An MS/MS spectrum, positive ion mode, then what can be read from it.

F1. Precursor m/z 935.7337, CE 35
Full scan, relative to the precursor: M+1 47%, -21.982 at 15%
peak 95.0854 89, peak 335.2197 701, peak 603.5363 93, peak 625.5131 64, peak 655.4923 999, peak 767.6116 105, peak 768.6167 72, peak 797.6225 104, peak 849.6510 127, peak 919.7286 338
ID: Ion formula probably C57H100NaO8+. Eluted at 610 s.
Peak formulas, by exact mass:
- 95.0854: C7H11+
- 335.2197: C18H32NaO4+
- 603.5363: C39H71O4+

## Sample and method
Acquired on: Obitrap ID-X Tribrid
This injection: run type: pooled QC; method: reversed-phase C18, positive ESI, lipidomics; material: Bone
Title: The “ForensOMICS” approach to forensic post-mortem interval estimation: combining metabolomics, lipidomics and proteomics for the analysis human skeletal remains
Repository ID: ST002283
